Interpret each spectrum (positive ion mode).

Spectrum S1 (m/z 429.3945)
m=81.0690 i=57 C6H9+
m=90.0554 i=104
m=109.1010 i=999 C8H13+
m=110.1034 i=191
m=121.0984 i=72
m=127.1110 i=63 C8H15O+
m=133.1044 i=122
m=193.0928 i=75
m=203.0551 i=95
m=257.0598 i=69
m=261.1685 i=63
m=275.2135 i=92
m=301.2494 i=69
m=308.2278 i=69
m=393.3731 i=72 C26H49O2+ loss of 2 H2O
m=394.3701 i=75
m=405.3160 i=48
m=411.3775 i=197
m=427.3648 i=122
m=427.8779 i=48
Call: Ion formula probably C26H53O4+. This ion alone may not settle the call. (p = 0.73). RT = 8.2 min

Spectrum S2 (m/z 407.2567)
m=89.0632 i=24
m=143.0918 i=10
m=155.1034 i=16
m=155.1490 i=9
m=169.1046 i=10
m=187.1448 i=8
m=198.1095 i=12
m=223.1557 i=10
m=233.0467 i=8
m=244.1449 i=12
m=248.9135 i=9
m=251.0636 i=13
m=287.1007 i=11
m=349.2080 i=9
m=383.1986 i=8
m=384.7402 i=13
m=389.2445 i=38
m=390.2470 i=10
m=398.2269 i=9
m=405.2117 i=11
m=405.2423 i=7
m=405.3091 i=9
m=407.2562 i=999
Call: Composition C25H36NaO3+; not identified further. This ion alone may not settle the call. RT = 6.6 min

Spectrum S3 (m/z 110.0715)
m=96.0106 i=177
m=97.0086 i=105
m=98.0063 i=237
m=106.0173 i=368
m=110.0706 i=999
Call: Ion formula probably C5H8N3+. RT = 8.7 min

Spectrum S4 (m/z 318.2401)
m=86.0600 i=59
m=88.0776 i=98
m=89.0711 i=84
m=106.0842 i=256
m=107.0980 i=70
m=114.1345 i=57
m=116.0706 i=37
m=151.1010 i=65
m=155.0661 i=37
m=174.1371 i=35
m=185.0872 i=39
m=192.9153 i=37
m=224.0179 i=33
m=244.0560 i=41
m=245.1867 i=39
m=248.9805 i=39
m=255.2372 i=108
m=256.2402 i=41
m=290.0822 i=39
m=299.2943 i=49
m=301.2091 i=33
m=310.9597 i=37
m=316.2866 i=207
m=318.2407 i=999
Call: Ion formula probably C18H33NNaO2+. This ion alone may not settle the call. RT = 5.7 min

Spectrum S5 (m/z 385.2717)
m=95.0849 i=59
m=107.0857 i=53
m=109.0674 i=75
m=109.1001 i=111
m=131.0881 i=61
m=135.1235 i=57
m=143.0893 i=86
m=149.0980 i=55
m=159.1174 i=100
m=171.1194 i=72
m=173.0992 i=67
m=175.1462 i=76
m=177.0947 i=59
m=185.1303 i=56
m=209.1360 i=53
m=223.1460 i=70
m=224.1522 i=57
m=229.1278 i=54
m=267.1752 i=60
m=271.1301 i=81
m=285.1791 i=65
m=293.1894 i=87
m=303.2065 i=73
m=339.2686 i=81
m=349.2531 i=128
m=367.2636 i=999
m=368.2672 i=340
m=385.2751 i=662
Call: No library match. No formula scored well. Fragments with one fitting formula: 107.0857 C8H11+, 95.0849 C7H11+. RT = 6.6 min

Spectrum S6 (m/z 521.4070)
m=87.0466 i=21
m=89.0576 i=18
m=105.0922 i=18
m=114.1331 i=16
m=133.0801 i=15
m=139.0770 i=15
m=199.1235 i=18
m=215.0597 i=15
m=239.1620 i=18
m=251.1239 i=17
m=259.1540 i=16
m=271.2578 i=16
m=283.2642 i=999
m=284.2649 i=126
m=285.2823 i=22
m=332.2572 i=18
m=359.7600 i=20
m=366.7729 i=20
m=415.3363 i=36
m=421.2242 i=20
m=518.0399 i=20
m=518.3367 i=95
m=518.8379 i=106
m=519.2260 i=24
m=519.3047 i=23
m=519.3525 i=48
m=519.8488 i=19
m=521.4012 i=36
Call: Ion formula probably C28H57O8+. This scan alone may not settle the call. RT = 7.4 min
